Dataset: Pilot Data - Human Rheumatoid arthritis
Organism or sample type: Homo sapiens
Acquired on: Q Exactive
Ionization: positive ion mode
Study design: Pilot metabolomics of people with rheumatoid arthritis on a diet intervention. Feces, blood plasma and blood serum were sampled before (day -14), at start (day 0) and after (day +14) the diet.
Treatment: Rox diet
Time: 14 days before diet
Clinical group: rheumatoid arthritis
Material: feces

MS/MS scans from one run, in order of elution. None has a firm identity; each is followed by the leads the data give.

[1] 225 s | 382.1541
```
182.0497; 608 = C6H8N5S+
194.0496; 320 = C7H8N5S+
250.1124; 999 = C11H16N5S+
382.1552; 452 = precursor
```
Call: [M+H]+ of C16H23N5O4S, probably CSc1nc(NCC=C(C)C)c2ncn(C3OC(CO)C(O)C3O)c2n1. (p = 0.78).
Candidates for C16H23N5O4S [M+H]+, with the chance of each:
- CSc1nc(NCC=C(C)C)c2ncn(C3OC(CO)C(O)C3O)c2n1 (78%)
- not listed (22%)

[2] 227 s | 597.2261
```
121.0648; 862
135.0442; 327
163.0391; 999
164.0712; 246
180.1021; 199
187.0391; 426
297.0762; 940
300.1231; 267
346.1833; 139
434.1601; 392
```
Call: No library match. No formula scored well. Fragments with one fitting formula: 121.0648 C8H9O+.

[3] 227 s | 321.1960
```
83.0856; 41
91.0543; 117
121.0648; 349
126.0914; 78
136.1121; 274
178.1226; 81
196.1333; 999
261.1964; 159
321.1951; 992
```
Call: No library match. No formula scored well. Fragments with one fitting formula: 136.1121 C9H14N+, 126.0914 C7H12NO+, 121.0648 C8H9O+, 91.0543 C7H7+.

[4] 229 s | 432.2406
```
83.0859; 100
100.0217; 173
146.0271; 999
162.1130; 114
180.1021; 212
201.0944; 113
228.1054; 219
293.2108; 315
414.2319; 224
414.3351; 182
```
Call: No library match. Ranked ion formulas (unconfirmed): C21H38NO6S+ (score 0.60, explains 81%). Top candidate: [M+H]+ of C21H37NO6S. If C21H38NO6S+: peaks explained: 414.2319 C21H36NO5S+, 293.2108 C18H29O3+, 228.1054 C11H18NO2S+, 201.0944 C10H17O2S+, 180.1021 C10H14NO2+, 162.1130 C7H16NO3+, 146.0271 C5H8NO2S+, 100.0217 C4H6NS+, 83.0859 C6H11+.

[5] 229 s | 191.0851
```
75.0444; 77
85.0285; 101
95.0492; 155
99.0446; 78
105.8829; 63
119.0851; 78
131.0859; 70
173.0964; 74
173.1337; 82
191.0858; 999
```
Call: Ion formula C15H11+; adduct and structure open. May be an in-source fragment.

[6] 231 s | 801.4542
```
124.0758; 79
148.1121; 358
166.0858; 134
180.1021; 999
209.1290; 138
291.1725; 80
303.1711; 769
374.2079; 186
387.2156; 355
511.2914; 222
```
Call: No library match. No formula scored well. Fragments with one fitting formula: 148.1121 C10H14N+, 124.0758 C7H10NO+.

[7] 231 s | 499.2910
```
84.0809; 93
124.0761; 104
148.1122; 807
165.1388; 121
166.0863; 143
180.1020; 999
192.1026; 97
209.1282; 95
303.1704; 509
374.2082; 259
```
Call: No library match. Ranked ion formulas (unconfirmed): C27H39N4O5+ (score 0.22, explains 86%). Fragments with one fitting formula: 166.0863 C9H12NO2+, 165.1388 C10H17N2+, 148.1122 C10H14N+, 124.0761 C7H10NO+, 84.0809 C5H10N+.

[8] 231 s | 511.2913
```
134.0965; 37
180.1025; 136 = C10H14NO2+
187.1243; 37
342.1949; 80
349.1182; 33
387.2158; 999
404.1389; 30
495.0265; 42
496.6505; 36
511.2919; 385 = precursor
```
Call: Best ion formula, uncertain: C28H39N4O5+. This ion alone may not settle the call. (p = 0.52)

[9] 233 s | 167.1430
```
69.0703; 396 = C5H9+ (loss of C6H10O)
83.0857; 356 = C6H11+ (loss of C5H8O)
84.9599; 916
93.0700; 280 = C7H9+ (loss of C4H10O)
95.0856; 225 = C7H11+ (loss of C4H8O)
102.9703; 239
107.0856; 253 = C8H11+ (loss of C3H8O)
109.1013; 212 = C8H13+ (loss of C3H6O)
149.1327; 723 = C11H17+ (loss of H2O)
167.1432; 999 = precursor
```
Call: Ion formula C11H19O+; adduct and structure open. (p = 1.00)

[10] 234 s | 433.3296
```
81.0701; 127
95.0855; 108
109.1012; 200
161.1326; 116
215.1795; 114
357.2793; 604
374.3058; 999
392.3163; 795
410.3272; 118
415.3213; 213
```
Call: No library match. No formula scored well. Fragments with one fitting formula: 161.1326 C12H17+, 109.1012 C8H13+, 95.0855 C7H11+, 81.0701 C6H9+.

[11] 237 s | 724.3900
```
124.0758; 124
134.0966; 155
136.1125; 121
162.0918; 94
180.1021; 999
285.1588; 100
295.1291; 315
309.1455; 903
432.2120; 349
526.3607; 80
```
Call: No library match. No formula scored well. Fragments with one fitting formula: 136.1125 C9H14N+, 134.0966 C9H12N+, 124.0758 C7H10NO+.

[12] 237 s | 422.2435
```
118.0651; 49 = C8H8N+
134.0964; 71 = C9H12N+
180.1024; 150 = C10H14NO2+
243.1495; 228 = C15H19N2O+
257.1646; 58 = C16H21N2O+
271.1440; 107 = C16H19N2O2+
272.1510; 137
297.1602; 999 = C18H21N2O2+
298.1681; 258 = C18H22N2O2+•
422.2435; 273 = precursor
```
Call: Best ion formula, uncertain: C25H32N3O3+. (p = 0.66).
Candidates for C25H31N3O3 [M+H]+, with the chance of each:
- COc1ccc(-c2ccc(=O)n3c2C2CC(CN(C(=O)NC4CCCCC4)C2)C3)cc1 (13%)
- COc1ccc(-c2ccc3n(c2=O)CC2CC3CN(C(=O)NC3CCCCC3)C2)cc1 (4%)
- not listed (83%)

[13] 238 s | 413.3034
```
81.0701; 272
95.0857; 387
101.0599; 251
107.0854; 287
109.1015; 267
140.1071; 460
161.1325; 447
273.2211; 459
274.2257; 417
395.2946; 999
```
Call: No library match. No formula scored well. Fragments with one fitting formula: 161.1325 C12H17+, 140.1071 C8H14NO+, 109.1015 C8H13+, 107.0854 C8H11+, 101.0599 C5H9O2+, 95.0857 C7H11+, 81.0701 C6H9+.

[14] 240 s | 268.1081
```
169.0762; 682 = C11H9N2+ (loss of C4H5NO2)
197.0704; 228 = C12H9N2O+ (loss of C3H5NO)
218.9790; 38
240.1134; 433 = C14H14N3O+ (loss of CO)
268.1084; 999 = precursor
```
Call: Ion C15H14N3O2+, likely [M+H]+ of C15H13N3O2; structure open. (p = 0.75)

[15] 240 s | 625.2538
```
121.0650; 331 = C8H9O+
148.0759; 123 = C9H10NO+
201.0546; 144 = C12H9O3+
265.0860; 138 = C17H13O3+
293.0810; 256 = C18H13O4+
307.0964; 400 = C19H15O4+
308.0685; 145 = C18H12O5+•
325.1073; 999 = C19H17O5+
351.0868; 684 = C20H15O6+
462.1918; 144 = C27H28NO6+
```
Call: [M+H]+ of C36H36N2O8; probably Grossamide or its isomer, COc1cc(C2Oc3c(OC)cc(C=CC(=O)NCCc4ccc(O)cc4)cc3C2C(=O)NCCc2ccc(O)cc2)ccc1O or a near isomer. (p = 0.84).
Candidates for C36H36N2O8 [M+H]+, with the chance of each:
- Grossamide or its isomer, COc1cc(C2Oc3c(OC)cc(C=CC(=O)NCCc4ccc(O)cc4)cc3C2C(=O)NCCc2ccc(O)cc2)ccc1O (36%)
- COc1cc(C=C(C(=O)NCCc2ccc(O)cc2)C(=Cc2ccc(O)c(OC)c2)C(=O)NCCc2ccc(O)cc2)ccc1O (5%)
- COc1cc(O)cc(C2Oc3c(OC)cc(C=CC(=O)NCCc4ccc(O)cc4)cc3C2C(=O)NCCc2ccc(O)cc2)c1 (3%)
- not listed (56%)
